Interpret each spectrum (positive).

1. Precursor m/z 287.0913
86.0986 / 33, 88.0775 / 33, 98.9822 / 76, 109.0634 / 34, 115.0534 / 154 "C9H7+ (C7H8O5 lost)", 121.1017 / 37, 133.0648 / 57 "C9H9O+ (C7H6O4 lost)", 134.0659 / 55, 135.0426 / 72, 153.0172 / 696 "C7H5O4+ (C9H10O lost)", 154.0171 / 51, 161.0604 / 365 "C10H9O2+ (C6H6O3 lost)", 162.0605 / 45, 171.0236 / 37, 171.0483 / 40, 201.0534 / 248 "C12H9O3+ (C4H6O2 lost)", 270.0853 / 33, 287.0920 / 999 "C16H15O5+ (precursor)"
[M+H]+ of C16H14O5; a weak lead is isosakuranetin, COc1ccc(C2CC(=O)c3c(O)cc(O)cc3O2)cc1 or something close to it. Eluted at 225 s.
Ranked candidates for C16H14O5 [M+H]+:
  isosakuranetin, COc1ccc(C2CC(=O)c3c(O)cc(O)cc3O2)cc1, p=0.26
  Methyl-naringenin, CC1(c2ccc(O)cc2)CC(=O)c2c(O)cc(O)cc2O1, p=0.06
  COc1cccc(C2CC(=O)c3c(O)cc(O)cc3O2)c1, p=0.06
  Cc1cc(C2CC(=O)c3c(O)cc(O)cc3O2)ccc1O (in silico), p=0.04
  none of these, p=0.58

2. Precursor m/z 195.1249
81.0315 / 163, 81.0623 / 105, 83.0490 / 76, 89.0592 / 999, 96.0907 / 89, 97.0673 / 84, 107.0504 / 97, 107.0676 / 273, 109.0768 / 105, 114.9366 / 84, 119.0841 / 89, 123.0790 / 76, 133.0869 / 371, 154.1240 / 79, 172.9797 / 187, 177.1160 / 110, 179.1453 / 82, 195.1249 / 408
Formula: undetermined. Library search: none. Eluted at 163 s.

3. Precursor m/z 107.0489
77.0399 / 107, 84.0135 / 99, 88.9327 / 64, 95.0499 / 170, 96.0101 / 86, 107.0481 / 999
Ion formula C7H7O+; adduct and structure open. Eluted at 77 s.

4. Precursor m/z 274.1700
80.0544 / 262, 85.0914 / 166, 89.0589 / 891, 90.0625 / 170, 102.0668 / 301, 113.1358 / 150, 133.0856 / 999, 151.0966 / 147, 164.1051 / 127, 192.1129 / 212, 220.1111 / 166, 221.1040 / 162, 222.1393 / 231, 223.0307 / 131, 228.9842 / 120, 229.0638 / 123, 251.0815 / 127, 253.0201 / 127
Formula: undetermined. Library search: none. Eluted at 94 s.

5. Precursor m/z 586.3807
79.0544 / 31, 81.0734 / 30, 87.0442 / 33, 89.0584 / 112, 93.0699 / 30, 129.0701 / 33, 133.0890 / 93, 171.1374 / 999 "C10H19O2+", 172.1404 / 67, 177.1119 / 33, 197.1526 / 45 "C12H21O2+", 216.1248 / 48, 227.1976 / 36, 241.1747 / 31, 583.2722 / 82, 584.2740 / 54, 584.3950 / 30, 586.3812 / 187 "C27H56NO12+ (precursor)"
Best ion formula, uncertain: C27H56NO12+. Eluted at 219 s.

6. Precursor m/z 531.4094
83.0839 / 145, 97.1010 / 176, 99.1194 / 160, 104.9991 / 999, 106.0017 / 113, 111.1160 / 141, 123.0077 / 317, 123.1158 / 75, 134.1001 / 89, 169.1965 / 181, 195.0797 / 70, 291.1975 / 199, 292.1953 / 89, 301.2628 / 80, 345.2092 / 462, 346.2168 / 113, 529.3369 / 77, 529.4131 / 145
Ion formula C30H59O5S+; adduct and structure open. A better scan would help confirm this. Eluted at 551 s.

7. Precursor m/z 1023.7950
255.2316 / 124 "C16H31O2+", 256.2353 / 27, 283.2637 / 999 "C18H35O2+", 284.2668 / 181, 285.2710 / 28, 311.2950 / 140 "C20H39O2+", 312.2981 / 29, 415.3443 / 28
Best ion formula, uncertain: C56H111O15+. Eluted at 539 s.
Ranked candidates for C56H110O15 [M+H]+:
  CCCCCCCCCCCCCCCC(=O)OCCOCCOCCOCCOCCOCCOCCOCCOCCOCCOCCOCCOC(=O)CCCCCCCCCCCCCCC, p=0.48
  none of these, p=0.52

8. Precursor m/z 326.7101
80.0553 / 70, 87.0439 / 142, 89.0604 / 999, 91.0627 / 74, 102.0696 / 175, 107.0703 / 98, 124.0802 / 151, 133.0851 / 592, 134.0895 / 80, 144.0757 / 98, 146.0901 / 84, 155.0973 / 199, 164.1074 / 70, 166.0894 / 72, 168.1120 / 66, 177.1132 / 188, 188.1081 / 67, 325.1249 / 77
Low-mass fragments fit 107.0703 C4H11O3+, 87.0439 C4H7O2+. Formula: undetermined. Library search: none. Eluted at 142 s.

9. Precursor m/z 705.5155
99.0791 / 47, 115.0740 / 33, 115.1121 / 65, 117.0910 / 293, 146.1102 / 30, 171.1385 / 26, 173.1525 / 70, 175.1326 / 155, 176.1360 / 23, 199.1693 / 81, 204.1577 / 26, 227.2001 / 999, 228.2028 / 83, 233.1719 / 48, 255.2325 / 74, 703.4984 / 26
Low-mass fragments fit 117.0910 C6H13O2+, 115.1121 C7H15O+. Formula: undetermined. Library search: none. Eluted at 454 s.

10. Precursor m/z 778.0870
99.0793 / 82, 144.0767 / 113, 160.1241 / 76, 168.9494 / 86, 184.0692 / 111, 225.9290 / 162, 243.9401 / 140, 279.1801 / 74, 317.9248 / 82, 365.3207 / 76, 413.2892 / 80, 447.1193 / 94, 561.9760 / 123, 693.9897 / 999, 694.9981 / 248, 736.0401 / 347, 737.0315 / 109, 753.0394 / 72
Losses from the precursor: C3H6 to 736.0401. Low-mass fragments fit 144.0767 C5H10N3O2+. Formula: undetermined. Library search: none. Eluted at 720 s.

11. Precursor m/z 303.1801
81.0697 / 502 "C6H9+", 85.0654 / 34, 95.0854 / 67 "C7H11+", 109.0982 / 47, 111.0781 / 48, 123.1168 / 999 "C9H15+ (C6H12O6 lost)", 124.1185 / 42, 135.1161 / 27, 141.1290 / 32, 158.1182 / 37, 163.1482 / 164 "C12H19+ (C3H8O6 lost)", 181.1595 / 67, 183.1380 / 56 "C11H19O2+ (C4H8O4 lost)", 228.1222 / 94, 241.1744 / 31, 243.1606 / 104, 244.1600 / 33, 274.2073 / 23
Ion C15H27O6+, likely [M+H]+ of C15H26O6; structure open. Eluted at 208 s.

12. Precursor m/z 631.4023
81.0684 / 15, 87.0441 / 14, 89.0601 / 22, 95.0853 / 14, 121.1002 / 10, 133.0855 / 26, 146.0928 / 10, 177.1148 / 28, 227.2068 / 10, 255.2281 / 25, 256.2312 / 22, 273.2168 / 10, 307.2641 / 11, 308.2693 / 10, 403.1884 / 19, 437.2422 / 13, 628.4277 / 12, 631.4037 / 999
Low-mass fragments fit 95.0853 C7H11+, 89.0601 C4H9O2+, 87.0441 C4H7O2+. Often a marker: 89.0601 (polyethylene glycol unit); isomers are possible. Formula: undetermined. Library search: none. Eluted at 334 s.

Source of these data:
Organism or sample type: Homo sapiens
Acquired on: maXis
Preparation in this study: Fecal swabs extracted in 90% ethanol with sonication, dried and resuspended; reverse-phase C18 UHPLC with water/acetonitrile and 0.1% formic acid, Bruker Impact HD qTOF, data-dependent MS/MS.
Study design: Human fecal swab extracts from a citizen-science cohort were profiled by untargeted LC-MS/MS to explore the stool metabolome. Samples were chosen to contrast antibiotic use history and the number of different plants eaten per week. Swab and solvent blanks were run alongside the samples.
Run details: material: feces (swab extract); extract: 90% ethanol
Dataset: AMG 500 09202016
MassIVE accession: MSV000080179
